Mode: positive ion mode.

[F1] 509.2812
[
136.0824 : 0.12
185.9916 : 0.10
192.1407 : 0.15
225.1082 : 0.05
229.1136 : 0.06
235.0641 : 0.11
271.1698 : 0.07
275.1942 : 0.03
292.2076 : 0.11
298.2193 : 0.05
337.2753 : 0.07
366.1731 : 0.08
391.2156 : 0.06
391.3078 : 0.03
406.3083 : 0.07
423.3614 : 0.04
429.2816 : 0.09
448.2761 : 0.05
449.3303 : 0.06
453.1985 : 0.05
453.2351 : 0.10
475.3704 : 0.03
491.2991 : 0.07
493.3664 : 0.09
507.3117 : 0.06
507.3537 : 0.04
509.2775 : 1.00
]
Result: Tentative composition C29H43NaO4P+. This ion alone may not settle the call. Retention time: 7.0 min.

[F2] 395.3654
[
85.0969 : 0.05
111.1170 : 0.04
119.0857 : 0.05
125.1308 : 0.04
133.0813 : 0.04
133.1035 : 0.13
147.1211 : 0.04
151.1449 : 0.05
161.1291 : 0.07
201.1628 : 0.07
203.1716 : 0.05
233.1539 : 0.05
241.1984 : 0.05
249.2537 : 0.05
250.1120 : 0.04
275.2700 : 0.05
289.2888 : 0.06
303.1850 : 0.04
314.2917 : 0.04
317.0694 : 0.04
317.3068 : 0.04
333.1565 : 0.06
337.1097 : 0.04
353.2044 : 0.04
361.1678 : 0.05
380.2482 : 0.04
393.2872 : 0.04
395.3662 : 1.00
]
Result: Tentative composition C29H47+. This scan alone may not settle the call. Retention time: 7.0 min.

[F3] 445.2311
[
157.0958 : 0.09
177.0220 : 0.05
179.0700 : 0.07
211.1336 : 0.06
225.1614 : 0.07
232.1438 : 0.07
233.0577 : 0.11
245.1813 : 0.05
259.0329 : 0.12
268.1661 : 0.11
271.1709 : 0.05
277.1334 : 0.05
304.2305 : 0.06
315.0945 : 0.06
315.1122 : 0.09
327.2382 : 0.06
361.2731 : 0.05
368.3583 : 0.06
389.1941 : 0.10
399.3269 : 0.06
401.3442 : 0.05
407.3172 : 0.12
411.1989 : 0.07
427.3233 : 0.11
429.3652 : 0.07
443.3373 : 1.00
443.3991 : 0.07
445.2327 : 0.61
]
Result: Tentative composition C20H39NaO7P+. This scan alone may not settle the call. Retention time: 6.8 min.

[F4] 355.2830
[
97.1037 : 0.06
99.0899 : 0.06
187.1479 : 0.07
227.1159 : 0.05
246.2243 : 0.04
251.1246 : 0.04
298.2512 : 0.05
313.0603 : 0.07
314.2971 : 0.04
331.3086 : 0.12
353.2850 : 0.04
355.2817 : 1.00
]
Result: Tentative composition C21H39O4+. This scan alone may not settle the call. Retention time: 6.6 min.

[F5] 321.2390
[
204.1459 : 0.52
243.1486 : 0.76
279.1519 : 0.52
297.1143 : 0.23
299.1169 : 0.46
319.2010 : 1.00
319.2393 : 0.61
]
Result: Tentative composition C20H33O3+. This scan alone may not settle the call. Retention time: 6.6 min.

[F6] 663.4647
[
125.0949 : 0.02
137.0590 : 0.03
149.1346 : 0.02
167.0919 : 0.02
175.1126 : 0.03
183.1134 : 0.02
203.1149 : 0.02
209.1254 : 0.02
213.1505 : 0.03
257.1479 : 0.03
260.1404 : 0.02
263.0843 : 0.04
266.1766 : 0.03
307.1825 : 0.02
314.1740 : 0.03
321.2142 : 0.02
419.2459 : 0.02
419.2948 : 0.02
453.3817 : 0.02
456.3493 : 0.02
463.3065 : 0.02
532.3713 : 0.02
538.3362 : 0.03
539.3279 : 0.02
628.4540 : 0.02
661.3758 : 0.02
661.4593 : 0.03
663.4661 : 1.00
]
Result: Tentative composition C33H68NaO11+. This ion alone may not settle the call. Retention time: 6.6 min.

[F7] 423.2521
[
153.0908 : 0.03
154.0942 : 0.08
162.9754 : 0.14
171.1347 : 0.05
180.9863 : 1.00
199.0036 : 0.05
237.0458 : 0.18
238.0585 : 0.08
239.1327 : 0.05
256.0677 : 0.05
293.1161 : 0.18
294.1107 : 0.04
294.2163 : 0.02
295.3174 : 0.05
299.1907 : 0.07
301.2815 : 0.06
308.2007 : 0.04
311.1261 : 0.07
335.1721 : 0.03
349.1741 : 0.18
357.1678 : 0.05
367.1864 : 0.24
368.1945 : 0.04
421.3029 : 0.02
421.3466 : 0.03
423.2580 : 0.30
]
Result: Tentative composition C20H40O7P+. This scan alone may not settle the call. Some main peaks are unassigned, so the spectrum may be mixed. Retention time: 6.8 min.

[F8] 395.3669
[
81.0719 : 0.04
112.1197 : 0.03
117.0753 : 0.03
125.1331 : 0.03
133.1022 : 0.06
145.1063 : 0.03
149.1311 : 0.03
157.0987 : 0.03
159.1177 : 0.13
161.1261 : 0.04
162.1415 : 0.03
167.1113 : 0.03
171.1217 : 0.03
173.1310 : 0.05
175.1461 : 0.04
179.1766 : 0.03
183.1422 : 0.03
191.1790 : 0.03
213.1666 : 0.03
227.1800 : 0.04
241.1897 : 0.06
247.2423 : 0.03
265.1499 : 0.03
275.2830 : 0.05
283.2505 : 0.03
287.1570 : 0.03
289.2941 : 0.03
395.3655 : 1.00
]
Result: Tentative composition C29H47+. Retention time: 7.1 min.

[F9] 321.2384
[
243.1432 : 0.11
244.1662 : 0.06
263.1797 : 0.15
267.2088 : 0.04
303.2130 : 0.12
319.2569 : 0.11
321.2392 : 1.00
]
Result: Composition C18H34NaO3+; not identified further. This ion alone may not settle the call. Retention time: 6.8 min.

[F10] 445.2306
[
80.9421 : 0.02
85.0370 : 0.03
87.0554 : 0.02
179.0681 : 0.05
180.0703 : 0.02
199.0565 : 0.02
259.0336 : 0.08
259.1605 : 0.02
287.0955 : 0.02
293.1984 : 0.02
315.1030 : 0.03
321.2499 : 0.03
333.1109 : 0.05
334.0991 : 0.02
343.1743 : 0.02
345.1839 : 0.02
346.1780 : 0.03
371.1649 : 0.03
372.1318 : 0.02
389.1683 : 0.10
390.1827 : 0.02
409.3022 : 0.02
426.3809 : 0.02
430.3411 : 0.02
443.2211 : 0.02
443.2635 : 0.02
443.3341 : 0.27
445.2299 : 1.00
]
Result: Tentative composition C20H39NaO7P+. This scan alone may not settle the call. Retention time: 6.8 min.

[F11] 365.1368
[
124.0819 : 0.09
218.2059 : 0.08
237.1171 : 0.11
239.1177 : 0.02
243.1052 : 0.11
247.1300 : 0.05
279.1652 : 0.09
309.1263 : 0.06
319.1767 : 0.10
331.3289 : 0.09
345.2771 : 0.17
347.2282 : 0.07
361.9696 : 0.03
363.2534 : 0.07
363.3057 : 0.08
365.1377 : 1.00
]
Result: Tentative composition C20H22NaO5+. This ion alone may not settle the call. Retention time: 6.7 min.

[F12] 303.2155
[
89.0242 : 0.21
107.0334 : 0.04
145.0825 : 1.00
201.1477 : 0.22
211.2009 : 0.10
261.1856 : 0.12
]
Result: Tentative composition C16H31O5+. This scan alone may not settle the call. Some main peaks are unassigned, so the spectrum may be mixed. Retention time: 6.8 min.

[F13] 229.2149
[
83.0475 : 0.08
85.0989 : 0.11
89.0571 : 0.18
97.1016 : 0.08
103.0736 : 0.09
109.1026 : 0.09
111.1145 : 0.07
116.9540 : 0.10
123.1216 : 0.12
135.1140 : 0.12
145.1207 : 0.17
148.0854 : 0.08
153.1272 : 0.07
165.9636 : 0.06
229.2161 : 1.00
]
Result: Composition C14H29O2+; not identified further. Retention time: 7.0 min.

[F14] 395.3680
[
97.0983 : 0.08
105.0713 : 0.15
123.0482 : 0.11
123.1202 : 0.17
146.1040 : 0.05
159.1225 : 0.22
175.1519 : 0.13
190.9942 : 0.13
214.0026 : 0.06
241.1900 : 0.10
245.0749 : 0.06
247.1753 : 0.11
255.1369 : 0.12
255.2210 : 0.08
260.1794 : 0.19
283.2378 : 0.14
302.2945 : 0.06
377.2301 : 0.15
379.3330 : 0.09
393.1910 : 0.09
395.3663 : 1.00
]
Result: Tentative composition C29H47+. This scan alone may not settle the call. Some main peaks are unassigned, so the spectrum may be mixed. Retention time: 7.1 min.

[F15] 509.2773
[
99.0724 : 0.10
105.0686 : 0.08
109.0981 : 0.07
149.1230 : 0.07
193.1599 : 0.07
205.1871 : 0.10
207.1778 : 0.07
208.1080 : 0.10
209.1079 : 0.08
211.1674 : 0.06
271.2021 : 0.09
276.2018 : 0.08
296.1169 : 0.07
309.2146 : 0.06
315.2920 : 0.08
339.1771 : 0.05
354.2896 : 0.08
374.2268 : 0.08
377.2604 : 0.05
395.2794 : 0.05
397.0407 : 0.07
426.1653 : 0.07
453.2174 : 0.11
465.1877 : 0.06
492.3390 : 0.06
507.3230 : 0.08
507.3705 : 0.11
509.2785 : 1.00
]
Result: Tentative composition C29H43NaO4P+. This ion alone may not settle the call. Retention time: 7.0 min.

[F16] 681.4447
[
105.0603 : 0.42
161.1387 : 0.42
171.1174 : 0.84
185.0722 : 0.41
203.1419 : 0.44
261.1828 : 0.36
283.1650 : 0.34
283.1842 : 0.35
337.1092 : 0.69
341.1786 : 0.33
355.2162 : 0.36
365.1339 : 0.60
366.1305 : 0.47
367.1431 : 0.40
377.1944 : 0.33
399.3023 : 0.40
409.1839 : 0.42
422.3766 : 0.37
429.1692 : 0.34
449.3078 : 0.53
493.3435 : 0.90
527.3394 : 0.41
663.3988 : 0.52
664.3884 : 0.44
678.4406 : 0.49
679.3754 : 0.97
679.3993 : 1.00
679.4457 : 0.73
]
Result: Small ions: 171.1174 C13H15+, 161.1387 C6H17N4O+. No confident formula. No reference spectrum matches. Retention time: 6.8 min.

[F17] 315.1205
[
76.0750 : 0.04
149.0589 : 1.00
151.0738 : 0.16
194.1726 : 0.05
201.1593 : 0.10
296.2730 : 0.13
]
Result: [M+H]+ of C18H18O5; a weak lead is Diethylene glycol dibenzoate, O=C(OCCOCCOC(=O)c1ccccc1)c1ccccc1 or something close to it. This scan alone may not settle the call. Retention time: 7.0 min.
Peaks: 149.0589 = C9H9O2+ loss of C9H10O3; 151.0738 = C9H11O2+ loss of C9H8O3
Ranked candidates for C18H18O5 [M+H]+: Diethylene glycol dibenzoate, O=C(OCCOCCOC(=O)c1ccccc1)c1ccccc1 0.35; not listed 0.65

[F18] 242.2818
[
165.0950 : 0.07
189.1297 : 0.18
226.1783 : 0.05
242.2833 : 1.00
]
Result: Tentative composition C16H36N+. This scan alone may not settle the call. Retention time: 6.7 min.

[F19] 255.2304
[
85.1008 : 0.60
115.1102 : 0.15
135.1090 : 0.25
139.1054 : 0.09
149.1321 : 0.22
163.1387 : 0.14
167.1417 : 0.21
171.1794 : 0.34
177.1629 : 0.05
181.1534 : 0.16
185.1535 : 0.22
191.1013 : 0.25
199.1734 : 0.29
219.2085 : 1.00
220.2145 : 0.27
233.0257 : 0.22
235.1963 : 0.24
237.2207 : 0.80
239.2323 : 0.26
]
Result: Neutral losses: H2O to 237.2207, 2 H2O to 219.2085. Small ions: 85.1008 C6H13+. No confident formula. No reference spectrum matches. Retention time: 7.2 min.

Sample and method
MS platform: maXis
Study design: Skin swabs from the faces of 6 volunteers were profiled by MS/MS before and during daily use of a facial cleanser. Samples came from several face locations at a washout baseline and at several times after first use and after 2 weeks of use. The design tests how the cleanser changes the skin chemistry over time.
Sample metadata: run type: blank
Dataset: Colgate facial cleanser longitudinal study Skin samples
